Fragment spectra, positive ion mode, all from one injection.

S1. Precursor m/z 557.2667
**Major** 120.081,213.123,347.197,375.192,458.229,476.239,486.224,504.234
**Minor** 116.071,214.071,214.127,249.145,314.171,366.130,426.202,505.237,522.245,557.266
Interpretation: By mass alone: 120.081 C8H10N+, 116.071 C5H10NO2+. No formula scored well. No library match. It comes off at 2.8 min.

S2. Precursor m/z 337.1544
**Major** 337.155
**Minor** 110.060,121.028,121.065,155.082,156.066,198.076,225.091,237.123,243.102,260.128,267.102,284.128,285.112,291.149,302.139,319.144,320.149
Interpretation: Tentative composition C20H21N2O3+. Confidence 0.81. It comes off at 2.8 min.
Assigned peaks: 110.060: C6H8NO+; 121.028: C7H5O2+; 121.065: C8H9O+; 155.082: C7H11N2O2+; 156.066: C7H10NO3+; 225.091: C15H13O2+; 237.123: C12H17N2O3+; 243.102: C15H15O3+; 260.128: C15H18NO3+; 267.102: C17H15O3+; 284.128: C17H18NO3+; 291.149: C19H19N2O+; 319.144: C20H19N2O2+; 337.155: precursor

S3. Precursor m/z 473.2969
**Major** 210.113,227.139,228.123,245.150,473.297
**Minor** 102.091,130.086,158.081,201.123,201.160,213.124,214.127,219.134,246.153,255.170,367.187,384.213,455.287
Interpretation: Tentative composition C22H41N4O7+. Confidence 0.80. It comes off at 2.8 min.
Assigned peaks: 130.086: C6H12NO2+; 210.113: C11H16NO3+; 213.124: C10H17N2O3+; 227.139: C11H19N2O3+; 228.123: C11H18NO4+; 245.150: C11H21N2O4+; 384.213: C18H30N3O6+; 455.287: C22H39N4O6+; 473.297: precursor

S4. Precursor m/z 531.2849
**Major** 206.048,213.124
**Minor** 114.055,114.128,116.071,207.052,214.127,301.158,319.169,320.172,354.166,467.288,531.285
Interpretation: By mass alone: 116.071 C5H10NO2+, 114.128 C7H16N+, 114.055 C5H8NO2+. No formula scored well. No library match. It comes off at 2.8 min.

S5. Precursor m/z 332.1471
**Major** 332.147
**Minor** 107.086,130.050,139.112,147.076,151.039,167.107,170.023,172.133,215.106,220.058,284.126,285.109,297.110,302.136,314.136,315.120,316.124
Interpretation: Ion C16H23NNaO5+, likely [M+Na]+ of C16H23NO5; structure open. Confidence 0.73. It comes off at 2.8 min.
Assigned peaks: 107.086: C8H11+; 130.050: C5H8NO3+; 139.112: C9H15O+; 151.039: C8H7O3+; 167.107: C10H15O2+; 172.133: C9H18NO2+; 220.058: C9H11NNaO4+; 285.109: C15H18NaO4+; 302.136: C15H21NNaO4+; 314.136: C16H21NNaO4+; 315.120: C16H20NaO5+; 332.147: precursor

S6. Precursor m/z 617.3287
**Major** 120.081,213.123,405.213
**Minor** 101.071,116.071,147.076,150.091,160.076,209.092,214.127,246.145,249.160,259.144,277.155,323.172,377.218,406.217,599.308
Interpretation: Ion C30H45N6O8+, likely [M+H]+ of C30H44N6O8; structure open. Confidence 0.70. It comes off at 2.8 min.
Assigned peaks: 101.071: C4H9N2O+; 116.071: C5H10NO2+; 120.081: C8H10N+; 147.076: C5H11N2O3+; 160.076: C10H10NO+; 209.092: C10H13N2O3+; 213.123: C10H17N2O3+; 249.160: C14H21N2O2+; 259.144: C15H19N2O2+; 277.155: C15H21N2O3+; 405.213: C20H29N4O5+
Possible structures for C30H44N6O8 [M+H]+ (probability): 0.08 CCCCCC=CCCC(=O)NC(CC(=O)O)C(=O)NC(Cc1cnc[nH]1)C(=O)N1CCCC1C(=O)N1CCCC1C(=O)O (in silico); 0.03 CCC(C)C(N)C(=O)NC(Cc1ccc(O)cc1)C(=O)NC(CCC(N)=O)C(=O)N1CCCC1C(=O)N1CCCC1C(=O)O (in silico); 0.03 CC(C)CC(NC(=O)C(Cc1ccc(O)cc1)NC(=O)CN)C(=O)NC(C)C(=O)N1CCCC1C(=O)N1CCCC1C(=O)O (in silico); 0.86 something else

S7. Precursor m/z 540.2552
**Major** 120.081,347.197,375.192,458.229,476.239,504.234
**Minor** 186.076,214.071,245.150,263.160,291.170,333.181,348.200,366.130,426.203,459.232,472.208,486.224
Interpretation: Tentative composition C25H38N3O10+. Confidence 0.53. It comes off at 2.9 min.
Assigned peaks: 120.081: C8H10N+; 186.076: C8H12NO4+; 214.071: C9H12NO5+; 245.150: C11H21N2O4+; 263.160: C11H23N2O5+; 291.170: C16H23N2O3+; 333.181: C18H25N2O4+; 347.197: C19H27N2O4+; 366.130: C16H20N3O7+; 375.192: C20H27N2O5+; 426.203: C23H28N3O5+; 458.229: C24H32N3O6+; 472.208: C24H30N3O7+; 476.239: C24H34N3O7+; 486.224: C25H32N3O7+; 504.234: C25H34N3O8+

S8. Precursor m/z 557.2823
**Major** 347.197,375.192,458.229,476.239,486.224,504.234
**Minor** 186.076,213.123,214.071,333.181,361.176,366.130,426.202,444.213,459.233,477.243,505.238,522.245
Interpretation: Mass differences fit H2O + NH3 to 522.245. Tentative formulas, best first: C25H41N4O10+ (92% of fragment height). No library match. It comes off at 2.9 min.

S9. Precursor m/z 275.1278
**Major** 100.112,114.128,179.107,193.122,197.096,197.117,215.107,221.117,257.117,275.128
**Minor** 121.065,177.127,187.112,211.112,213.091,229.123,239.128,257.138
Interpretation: Tentative composition C16H19O4+. Confidence 0.87. It comes off at 2.9 min.
Assigned peaks: 121.065: C8H9O+; 177.127: C12H17O+; 179.107: C11H15O2+; 187.112: C13H15O+; 193.122: C12H17O2+; 197.096: C14H13O+; 211.112: C15H15O+; 213.091: C14H13O2+; 215.107: C14H15O2+; 221.117: C13H17O3+; 229.123: C15H17O2+; 257.117: C16H17O3+; 275.128: precursor

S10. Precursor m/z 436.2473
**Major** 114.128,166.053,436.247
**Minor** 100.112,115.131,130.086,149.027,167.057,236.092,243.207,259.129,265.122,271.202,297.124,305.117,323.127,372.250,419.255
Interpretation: By mass alone: 114.128 C7H16N+. Tentative formulas, best first: C19H38N3O6S+ (90% of fragment height). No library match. It comes off at 2.9 min.

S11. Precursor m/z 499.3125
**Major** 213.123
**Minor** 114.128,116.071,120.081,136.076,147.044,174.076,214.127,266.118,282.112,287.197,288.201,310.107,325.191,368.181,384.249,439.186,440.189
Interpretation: By mass alone: 116.071 C5H10NO2+, 114.128 C7H16N+. No formula scored well. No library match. It comes off at 2.9 min.

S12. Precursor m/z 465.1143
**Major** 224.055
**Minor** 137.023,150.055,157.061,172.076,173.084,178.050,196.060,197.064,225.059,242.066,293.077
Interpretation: [M+H]+ of C20H20N2O11; best candidate, uncertain: 2,3-dihydroxy-N-benzoylserine dimer, O=C(NC(COC(=O)C(CO)NC(=O)c1cccc(O)c1O)C(=O)O)c1cccc(O)c1O. Confidence 0.57. It comes off at 2.9 min.
Assigned peaks: 137.023: C7H5O3+; 172.076: C11H10NO+; 196.060: C9H10NO4+; 224.055: C10H10NO5+
Possible structures for C20H20N2O11 [M+H]+ (probability): 0.57 2,3-dihydroxy-N-benzoylserine dimer, O=C(NC(COC(=O)C(CO)NC(=O)c1cccc(O)c1O)C(=O)O)c1cccc(O)c1O; 0.43 something else

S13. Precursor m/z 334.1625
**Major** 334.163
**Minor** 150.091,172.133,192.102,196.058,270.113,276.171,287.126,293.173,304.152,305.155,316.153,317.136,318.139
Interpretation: Tentative composition C16H25NNaO5+. Confidence 0.73. It comes off at 2.9 min.
Assigned peaks: 172.133: C9H18NO2+; 192.102: C11H14NO2+; 287.126: C15H20NaO4+; 304.152: C15H23NNaO4+; 316.153: C16H23NNaO4+; 317.136: C16H22NaO5+; 334.163: precursor

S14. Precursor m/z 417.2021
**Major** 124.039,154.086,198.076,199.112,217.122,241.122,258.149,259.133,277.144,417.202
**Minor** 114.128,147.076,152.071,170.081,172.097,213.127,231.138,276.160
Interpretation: Tentative formulas, best first: C22H29N2O6+ (100% of fragment height). If right, neutral C22H28N2O6, [M+H]+. If C22H29N2O6+: fragment formulas: 277.144 C16H21O4+, 276.160 C16H22NO3+, 259.133 C16H19O3+, 258.149 C16H20NO2+, 241.122 C16H17O2+, 231.138 C15H19O2+, 217.122 C14H17O2+, 213.127 C15H17O+, 199.112 C14H15O+, 198.076 C9H12NO4+, 172.097 C8H14NO3+, 170.081 C8H12NO3+, 154.086 C8H12NO2+, 152.071 C8H10NO2+, 147.076 C5H11N2O3+, 124.039 C6H6NO2+, 114.128 C7H16N+. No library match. It comes off at 2.9 min.

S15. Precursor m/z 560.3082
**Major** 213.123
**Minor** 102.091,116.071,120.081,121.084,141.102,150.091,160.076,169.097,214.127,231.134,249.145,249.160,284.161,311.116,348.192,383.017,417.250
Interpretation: Tentative composition C28H42N5O7+. Class: Polypeptides. Confidence 0.81. It comes off at 2.9 min.
Assigned peaks: 116.071: C5H10NO2+; 120.081: C8H10N+; 169.097: C8H13N2O2+; 213.123: C10H17N2O3+; 231.134: C10H19N2O4+; 249.145: C10H21N2O5+; 284.161: C13H22N3O4+

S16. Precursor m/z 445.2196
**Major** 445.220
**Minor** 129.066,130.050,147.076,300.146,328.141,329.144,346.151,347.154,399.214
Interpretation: Mass differences fit CH2O2 to 399.214. By mass alone: 147.076 C5H11N2O3+, 129.066 C5H9N2O2+. Tentative formulas, best first: C20H33N2O9+ (86% of fragment height); C21H29N6O5+ (86% of fragment height). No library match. It comes off at 2.9 min.

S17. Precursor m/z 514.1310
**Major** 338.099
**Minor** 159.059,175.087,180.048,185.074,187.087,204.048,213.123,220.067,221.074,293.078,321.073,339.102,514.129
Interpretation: Mass differences fit C6H8O6 to 338.099. Tentative formulas, best first: C21H28N3O8S2+ (100% of fragment height). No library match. It comes off at 2.9 min.

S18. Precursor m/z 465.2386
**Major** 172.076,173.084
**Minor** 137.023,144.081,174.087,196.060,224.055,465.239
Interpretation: Tentative composition C27H33N2O5+. Confidence 0.57. It comes off at 3.0 min.
Assigned peaks: 172.076: C11H10NO+; 173.084: C11H11NO+•; 224.055: C10H10NO5+; 465.239: precursor

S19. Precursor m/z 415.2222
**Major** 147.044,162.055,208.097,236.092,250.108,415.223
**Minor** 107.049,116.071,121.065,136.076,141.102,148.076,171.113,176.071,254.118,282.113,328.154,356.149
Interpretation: Mass differences fit C3H9N to 356.149. Tentative formulas, best first: C23H31N2O5+ (97% of fragment height). If right, neutral C23H30N2O5, [M+H]+. If C23H31N2O5+: main product ions: 356.149 C20H22NO5+, 328.154 C19H22NO4+, 282.113 C17H16NO3+, 254.118 C16H16NO2+, 250.108 C13H16NO4+, 236.092 C12H14NO4+, 208.097 C11H14NO3+, 176.071 C10H10NO2+, 171.113 C8H15N2O2+, 162.055 C9H8NO2+, 148.076 C9H10NO+, 147.044 C9H7O2+, 141.102 C7H13N2O+, 136.076 C8H10NO+, 121.065 C8H9O+, 116.071 C5H10NO2+, 107.049 C7H7O+. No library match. It comes off at 3.0 min.

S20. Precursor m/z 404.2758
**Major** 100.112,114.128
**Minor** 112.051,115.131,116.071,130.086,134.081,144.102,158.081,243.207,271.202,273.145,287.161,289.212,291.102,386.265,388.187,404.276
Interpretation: Tentative composition C19H38N3O6+. Confidence 0.59. It comes off at 3.0 min.
Assigned peaks: 100.112: C6H14N+; 112.051: C4H6N3O+; 114.128: C7H16N+; 116.071: C5H10NO2+; 130.086: C6H12NO2+; 134.081: C5H12NO3+; 158.081: C7H12NO3+; 271.202: C14H27N2O3+; 273.145: C12H21N2O5+; 386.265: C19H36N3O5+; 404.276: precursor

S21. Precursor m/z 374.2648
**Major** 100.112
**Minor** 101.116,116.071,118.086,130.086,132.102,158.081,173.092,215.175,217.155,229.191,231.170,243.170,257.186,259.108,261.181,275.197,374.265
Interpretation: By mass alone: 158.081 C7H12NO3+, 132.102 C6H14NO2+, 130.086 C6H12NO2+, 118.086 C5H12NO2+, 100.112 C6H14N+. Tentative formulas, best first: C18H36N3O5+ (88% of fragment height). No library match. It comes off at 3.1 min.

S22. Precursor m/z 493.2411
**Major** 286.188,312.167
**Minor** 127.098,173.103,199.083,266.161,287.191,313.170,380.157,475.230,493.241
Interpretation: No formula scored well. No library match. It comes off at 3.1 min.

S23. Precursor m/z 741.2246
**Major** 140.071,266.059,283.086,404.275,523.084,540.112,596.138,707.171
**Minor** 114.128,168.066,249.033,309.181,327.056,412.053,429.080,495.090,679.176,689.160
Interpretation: By mass alone: 168.066 C8H10NO3+, 114.128 C7H16N+. No formula scored well. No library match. It comes off at 3.1 min.

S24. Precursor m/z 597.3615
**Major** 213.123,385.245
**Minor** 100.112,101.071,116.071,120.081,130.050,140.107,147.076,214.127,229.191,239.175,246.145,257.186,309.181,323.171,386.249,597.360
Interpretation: Tentative composition C28H49N6O8+. Confidence 0.53. It comes off at 3.1 min.
Assigned peaks: 100.112: C6H14N+; 101.071: C4H9N2O+; 116.071: C5H10NO2+; 120.081: C8H10N+; 130.050: C5H8NO3+; 140.107: C8H14NO+; 147.076: C5H11N2O3+; 213.123: C10H17N2O3+; 229.191: C12H25N2O2+; 239.175: C13H23N2O2+; 246.145: C10H20N3O4+; 257.186: C13H25N2O3+; 385.245: C18H33N4O5+; 597.360: precursor

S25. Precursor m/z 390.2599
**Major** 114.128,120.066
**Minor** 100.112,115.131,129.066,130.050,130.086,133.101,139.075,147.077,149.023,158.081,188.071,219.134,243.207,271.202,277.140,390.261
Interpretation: Tentative composition C18H36N3O6+. This ion alone may not settle the call. Confidence 0.59. It comes off at 3.1 min.
Assigned peaks: 100.112: C6H14N+; 114.128: C7H16N+; 120.066: C4H10NO3+; 130.050: C5H8NO3+; 130.086: C6H12NO2+; 219.134: C9H19N2O4+; 390.261: precursor

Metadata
Species: Streptomyces sp.
Acquired on: Q Exactive
Sample: method: C18 reversed phase, positive mode DDA, Q Exactive; extract: methanol; medium: ISP-2 agar; material: culture extract; time: 14 days
Data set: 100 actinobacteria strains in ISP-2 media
Tags: Streptomyces, Natural Products, Actinobacteria
